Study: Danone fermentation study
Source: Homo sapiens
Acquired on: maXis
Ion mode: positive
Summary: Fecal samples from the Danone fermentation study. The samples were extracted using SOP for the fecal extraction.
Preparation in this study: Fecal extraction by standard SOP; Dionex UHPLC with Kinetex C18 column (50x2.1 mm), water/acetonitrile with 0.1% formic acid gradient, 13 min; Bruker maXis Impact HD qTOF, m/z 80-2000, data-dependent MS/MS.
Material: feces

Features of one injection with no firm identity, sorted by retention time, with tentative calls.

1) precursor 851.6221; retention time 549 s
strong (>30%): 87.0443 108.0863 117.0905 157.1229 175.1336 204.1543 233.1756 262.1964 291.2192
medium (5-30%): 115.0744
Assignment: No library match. No formula scored well. Small ions: 157.1229 C9H17O2+, 87.0443 C4H7O2+.

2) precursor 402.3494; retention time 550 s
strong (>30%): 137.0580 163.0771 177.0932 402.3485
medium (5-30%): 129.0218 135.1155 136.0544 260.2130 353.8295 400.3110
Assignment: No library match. No formula scored well.

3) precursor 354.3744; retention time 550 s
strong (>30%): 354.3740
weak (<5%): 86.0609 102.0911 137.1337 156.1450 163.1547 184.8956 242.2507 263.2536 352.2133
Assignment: Best ion formula, uncertain: C23H48NO+. A better scan would help confirm this.

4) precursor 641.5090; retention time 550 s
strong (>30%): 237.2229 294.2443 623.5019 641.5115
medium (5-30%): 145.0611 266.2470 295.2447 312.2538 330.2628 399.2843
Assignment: C36H69N2O7+; most likely C36H68N2O7 as [M+H]+. No structure assigned. Class: Carboxylic acids and derivatives.
Candidates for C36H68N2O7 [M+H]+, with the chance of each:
- Topostin D (D640), CCCCCCCCCCCCCC(CC(=O)NCC(=O)NC(CO)C(=O)O)OC(=O)CCCCCCCCCCCC(C)C: 14%
- CC(C)CCCCCCCCCCCC(=O)OC(CCCCCCCCCCC(C)C)CC(=O)NCC(=O)NC(CO)C(=O)O: 14%
- NAGlySer 15:0/16:0, CCCCCCCCCCCCCCC(=O)OC(CCCCCCCC)CCCCCCC(=O)NCC(=O)NC(CO)C(=O)O: 4%
- something else: 68%

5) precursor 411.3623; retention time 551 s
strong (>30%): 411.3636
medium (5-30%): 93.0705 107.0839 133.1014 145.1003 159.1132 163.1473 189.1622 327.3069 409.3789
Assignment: Best ion formula, uncertain: C29H47O+.

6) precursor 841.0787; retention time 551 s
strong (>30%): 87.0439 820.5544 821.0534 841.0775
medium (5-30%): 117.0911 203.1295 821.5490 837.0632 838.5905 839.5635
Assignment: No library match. No formula scored well. Small ions: 87.0439 C4H7O2+.

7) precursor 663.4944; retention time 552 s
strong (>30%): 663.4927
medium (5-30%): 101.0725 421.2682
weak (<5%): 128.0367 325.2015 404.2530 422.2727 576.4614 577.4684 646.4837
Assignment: Best ion formula, uncertain: C36H68N2NaO7+. A better scan would help confirm this.
Candidates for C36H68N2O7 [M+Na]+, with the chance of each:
- CC(C)CCCCCCCCCCCC(=O)OC(CCCCCCCCCCC(C)C)CC(=O)NCC(=O)NC(CO)C(=O)O: 28%
- Topostin D (D640), CCCCCCCCCCCCCC(CC(=O)NCC(=O)NC(CO)C(=O)O)OC(=O)CCCCCCCCCCCC(C)C: 10%
- NAGlySer 15:0/16:0, CCCCCCCCCCCCCCC(=O)OC(CCCCCCCC)CCCCCCC(=O)NCC(=O)NC(CO)C(=O)O: 3%
- something else: 59%

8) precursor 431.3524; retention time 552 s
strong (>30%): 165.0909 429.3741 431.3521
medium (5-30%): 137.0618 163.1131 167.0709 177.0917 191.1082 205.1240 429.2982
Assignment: Best ion formula, uncertain: C28H47O3+. A better scan would help confirm this.

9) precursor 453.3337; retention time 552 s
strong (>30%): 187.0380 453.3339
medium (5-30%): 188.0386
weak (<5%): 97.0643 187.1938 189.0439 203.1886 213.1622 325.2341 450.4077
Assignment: Best ion formula, uncertain: C30H45O3+. A better scan would help confirm this.

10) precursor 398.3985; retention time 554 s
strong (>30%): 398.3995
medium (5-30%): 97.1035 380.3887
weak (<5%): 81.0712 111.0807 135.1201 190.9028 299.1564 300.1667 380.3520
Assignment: Best ion formula, uncertain: C25H52NO2+.

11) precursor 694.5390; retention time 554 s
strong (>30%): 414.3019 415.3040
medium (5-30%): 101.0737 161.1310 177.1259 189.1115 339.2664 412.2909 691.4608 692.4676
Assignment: Best ion formula, uncertain: C44H72NO5+. A better scan would help confirm this.

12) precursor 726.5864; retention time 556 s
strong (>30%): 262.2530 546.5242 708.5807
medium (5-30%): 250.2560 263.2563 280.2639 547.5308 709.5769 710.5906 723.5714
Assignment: Tentatively the lipid HexCer 36:2;O2 (C42H79NO8, [M+H]+).

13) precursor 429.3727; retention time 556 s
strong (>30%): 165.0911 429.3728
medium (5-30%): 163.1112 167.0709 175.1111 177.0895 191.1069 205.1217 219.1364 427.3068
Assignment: Ion formula C29H49O2+; adduct and structure open. A better scan would help confirm this.

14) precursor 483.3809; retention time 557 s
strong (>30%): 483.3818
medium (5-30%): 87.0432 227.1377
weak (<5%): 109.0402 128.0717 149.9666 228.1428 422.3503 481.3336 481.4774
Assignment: Best ion formula, uncertain: C32H51O3+. A better scan would help confirm this.

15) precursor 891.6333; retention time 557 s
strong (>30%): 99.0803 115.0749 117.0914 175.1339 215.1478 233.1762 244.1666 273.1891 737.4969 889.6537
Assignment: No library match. No formula scored well. Small ions: 117.0914 C6H13O2+.

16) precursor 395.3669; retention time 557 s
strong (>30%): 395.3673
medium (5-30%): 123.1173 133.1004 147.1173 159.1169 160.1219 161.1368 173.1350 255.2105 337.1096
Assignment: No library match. Formula candidates: C29H47+ 0.59. Small ions: 159.1169 C12H15+, 147.1173 C11H15+, 133.1004 C10H13+.

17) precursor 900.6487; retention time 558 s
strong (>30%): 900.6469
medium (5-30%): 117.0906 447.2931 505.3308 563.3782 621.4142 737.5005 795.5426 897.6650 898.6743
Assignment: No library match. No formula scored well.

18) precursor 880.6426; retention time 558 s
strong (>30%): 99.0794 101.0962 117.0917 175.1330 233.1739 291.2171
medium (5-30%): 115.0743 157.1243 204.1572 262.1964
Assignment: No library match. No formula scored well. Small ions: 117.0917 C6H13O2+, 101.0962 C6H13O+.

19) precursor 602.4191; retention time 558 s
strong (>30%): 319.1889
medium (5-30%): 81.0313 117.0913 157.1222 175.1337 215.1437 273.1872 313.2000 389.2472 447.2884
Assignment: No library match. No formula scored well. Small ions: 117.0913 C6H13O2+.

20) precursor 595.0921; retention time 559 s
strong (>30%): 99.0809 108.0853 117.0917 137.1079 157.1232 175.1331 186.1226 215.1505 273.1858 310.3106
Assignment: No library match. No formula scored well. Small ions: 137.1079 C8H13N2+, 117.0917 C6H13O2+, 99.0809 C6H11O+.

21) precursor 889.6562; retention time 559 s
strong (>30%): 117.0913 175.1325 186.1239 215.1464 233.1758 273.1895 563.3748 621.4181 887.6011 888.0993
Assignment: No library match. No formula scored well. Small ions: 117.0913 C6H13O2+.

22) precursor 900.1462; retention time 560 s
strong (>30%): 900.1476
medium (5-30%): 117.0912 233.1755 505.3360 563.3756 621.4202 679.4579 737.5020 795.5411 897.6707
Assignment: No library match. No formula scored well. Small ions: 117.0912 C6H13O2+.

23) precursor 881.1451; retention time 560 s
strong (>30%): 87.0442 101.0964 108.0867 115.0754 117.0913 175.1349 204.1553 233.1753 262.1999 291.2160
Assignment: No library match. No formula scored well. Small ions: 117.0913 C6H13O2+, 101.0964 C6H13O+, 87.0442 C4H7O2+.

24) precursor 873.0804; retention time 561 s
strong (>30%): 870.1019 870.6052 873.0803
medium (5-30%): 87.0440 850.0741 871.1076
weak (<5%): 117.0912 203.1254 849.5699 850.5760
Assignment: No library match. No formula scored well. Small ions: 117.0912 C6H13O2+, 87.0440 C4H7O2+.

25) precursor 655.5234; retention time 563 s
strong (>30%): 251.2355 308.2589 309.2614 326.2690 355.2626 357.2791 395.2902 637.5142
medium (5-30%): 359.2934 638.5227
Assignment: [M+H]+ of C37H70N2O7; a weak lead is NAGlySer 15:0/17:0, CCCCCCCCCCCCCCC(=O)OC(CCCCCCCC)CCCCCCCC(=O)NCC(=O)NC(CO)C(=O)O or something close to it. A better scan would help confirm this.
Candidates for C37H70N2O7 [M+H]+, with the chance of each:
- CC(C)CCCCCCCCCCCC(=O)OC(CCCCCCCCCCCC(C)C)CC(=O)NCC(=O)NC(CO)C(=O)O: 19%
- NAGlySer 15:0/17:0, CCCCCCCCCCCCCCC(=O)OC(CCCCCCCC)CCCCCCCC(=O)NCC(=O)NC(CO)C(=O)O: 13%
- CCCC(C)CCCCCCCCCC(CC(=O)NCC(=O)NC(CO)C(=O)O)OC(=O)CCCCCCCCCCCC(C)C: 5%
- CCCCCCCCCCCCCC(CCCCCCCC(=O)NCC(=O)NC(CO)C(=O)O)OC(=O)CCCCCCCCC: 3%
- CCCCCCCCCCCC(=O)OC(CCCCCCCCCCC)CCCCCCCC(=O)NCC(=O)NC(CO)C(=O)O: 3%
- something else: 57%

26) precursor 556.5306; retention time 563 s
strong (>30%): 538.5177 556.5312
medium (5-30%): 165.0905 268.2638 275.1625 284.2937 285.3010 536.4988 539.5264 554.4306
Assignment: Likely the lipid Cer 34:0;O3 (C34H69NO4, [M+H]+).

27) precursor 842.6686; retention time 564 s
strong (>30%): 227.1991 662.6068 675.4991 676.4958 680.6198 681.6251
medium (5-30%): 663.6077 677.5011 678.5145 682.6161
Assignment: Ion formula C48H92NO10+; adduct and structure open. A better scan would help confirm this.

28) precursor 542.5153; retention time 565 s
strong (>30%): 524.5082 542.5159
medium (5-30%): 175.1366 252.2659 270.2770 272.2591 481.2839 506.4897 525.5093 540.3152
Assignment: Ion formula C33H68NO4+; adduct and structure open.

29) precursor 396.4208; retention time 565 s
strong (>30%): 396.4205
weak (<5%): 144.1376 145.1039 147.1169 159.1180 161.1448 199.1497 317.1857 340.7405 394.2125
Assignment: Best ion formula, uncertain: C26H54NO+. A better scan would help confirm this.

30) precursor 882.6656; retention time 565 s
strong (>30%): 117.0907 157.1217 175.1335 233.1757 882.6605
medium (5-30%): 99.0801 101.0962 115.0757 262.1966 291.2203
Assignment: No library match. No formula scored well. Small ions: 115.0757 C6H11O2+, 101.0962 C6H13O+.

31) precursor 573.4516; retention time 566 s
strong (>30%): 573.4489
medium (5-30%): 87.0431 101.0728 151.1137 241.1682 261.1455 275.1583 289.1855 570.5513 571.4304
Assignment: Best ion formula, uncertain: C36H61O5+. A better scan would help confirm this.

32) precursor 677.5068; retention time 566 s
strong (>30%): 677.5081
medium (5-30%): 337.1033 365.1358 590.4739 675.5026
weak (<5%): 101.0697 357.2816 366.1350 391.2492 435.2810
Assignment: Best ion formula, uncertain: C37H70N2NaO7+. A better scan would help confirm this.

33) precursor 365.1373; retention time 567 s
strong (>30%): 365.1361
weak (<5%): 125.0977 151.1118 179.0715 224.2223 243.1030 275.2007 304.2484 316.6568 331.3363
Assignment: Best ion formula, uncertain: C20H22NaO5+. A better scan would help confirm this.

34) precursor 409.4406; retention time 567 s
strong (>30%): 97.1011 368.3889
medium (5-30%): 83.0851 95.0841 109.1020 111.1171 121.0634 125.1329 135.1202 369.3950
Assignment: Best ion formula, uncertain: C28H57O+.
